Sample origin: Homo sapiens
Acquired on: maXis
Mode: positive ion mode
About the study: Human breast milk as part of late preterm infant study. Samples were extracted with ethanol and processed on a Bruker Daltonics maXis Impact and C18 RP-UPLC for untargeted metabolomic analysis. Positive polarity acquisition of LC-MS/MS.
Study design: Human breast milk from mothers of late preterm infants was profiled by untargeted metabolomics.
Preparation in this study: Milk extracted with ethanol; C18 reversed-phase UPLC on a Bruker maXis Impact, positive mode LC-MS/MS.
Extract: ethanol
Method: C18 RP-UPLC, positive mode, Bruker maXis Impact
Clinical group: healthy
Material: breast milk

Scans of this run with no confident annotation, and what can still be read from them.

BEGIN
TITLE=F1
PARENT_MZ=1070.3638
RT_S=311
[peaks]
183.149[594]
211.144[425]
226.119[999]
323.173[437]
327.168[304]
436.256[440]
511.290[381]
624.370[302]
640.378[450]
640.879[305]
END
No confident formula. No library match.

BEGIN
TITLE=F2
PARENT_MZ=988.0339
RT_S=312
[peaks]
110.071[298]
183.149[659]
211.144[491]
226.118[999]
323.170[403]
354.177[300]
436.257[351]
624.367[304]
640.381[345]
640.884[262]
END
Small ions: 110.071 C5H8N3+. Possible markers: 110.071 (histidine immonium). No confident formula. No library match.

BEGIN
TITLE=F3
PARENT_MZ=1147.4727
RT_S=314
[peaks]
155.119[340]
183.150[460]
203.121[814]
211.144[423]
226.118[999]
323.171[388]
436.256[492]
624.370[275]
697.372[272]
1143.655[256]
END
No confident formula. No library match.

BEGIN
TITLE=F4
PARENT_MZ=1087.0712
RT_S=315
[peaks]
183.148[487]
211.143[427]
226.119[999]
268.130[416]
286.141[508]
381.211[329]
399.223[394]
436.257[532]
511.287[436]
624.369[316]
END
No confident formula. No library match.

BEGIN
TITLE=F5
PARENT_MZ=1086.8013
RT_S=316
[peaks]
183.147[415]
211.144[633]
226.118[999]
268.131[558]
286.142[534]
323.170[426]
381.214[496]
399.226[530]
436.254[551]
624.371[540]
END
No confident formula. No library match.

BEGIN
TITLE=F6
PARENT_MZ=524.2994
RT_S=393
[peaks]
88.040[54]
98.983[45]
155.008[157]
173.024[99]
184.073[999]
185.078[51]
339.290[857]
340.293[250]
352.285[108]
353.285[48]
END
Tentatively the lipid LPS 18:1 (C24H46NO9P, [M+H]+).
Peak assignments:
- 98.983: H4O4P+
- 184.073: C5H15NO4P+
- 339.290: C21H39O3+
- 352.285: C21H38NO3+

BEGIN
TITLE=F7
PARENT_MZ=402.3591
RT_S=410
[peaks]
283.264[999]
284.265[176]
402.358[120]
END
Likely 2-hexadecanoyloxyethyl-bis(2-hydroxyethyl)-methylazanium, CCCCCCCCCCCCCCCC(=O)OCC[N+](C)(CCO)CCO or a close isomer (C23H48NO4, [M]+).
Peak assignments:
- 283.264: C18H35O2+
- 402.358: C23H48NO4+ (precursor)
Candidates, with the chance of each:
- 70% 2-hexadecanoyloxyethyl-bis(2-hydroxyethyl)-methylazanium, CCCCCCCCCCCCCCCC(=O)OCC[N+](C)(CCO)CCO as [M]+
- 3% 2-[2-[2-(methylamino)ethoxy]ethoxy]ethyl hexadecanoate, CCCCCCCCCCCCCCCC(=O)OCCOCCOCCNC as [M+H]+
- 27% none of these

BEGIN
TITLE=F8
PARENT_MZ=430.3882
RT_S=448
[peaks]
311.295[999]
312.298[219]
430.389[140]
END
Tentatively bis(2-hydroxyethyl)-methyl-(2-octadecanoyloxyethyl)azanium, CCCCCCCCCCCCCCCCCC(=O)OCC[N+](C)(CCO)CCO or a related isomer (C25H52NO4, [M]+).
Peak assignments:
- 311.295: C20H39O2+
- 430.389: C25H52NO4+ (precursor)
Candidates, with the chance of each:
- 62% bis(2-hydroxyethyl)-methyl-(2-octadecanoyloxyethyl)azanium, CCCCCCCCCCCCCCCCCC(=O)OCC[N+](C)(CCO)CCO as [M]+
- 4% 2-(2-prop-2-enoxyethoxy)ethyl octadecanoate, C=CCOCCOCCOC(=O)CCCCCCCCCCCCCCCCC as [M+NH4]+
- 3% 2-[2-[2-(methylamino)ethoxy]ethoxy]ethyl octadecanoate, CCCCCCCCCCCCCCCCCC(=O)OCCOCCOCCNC as [M+H]+
- 31% none of these
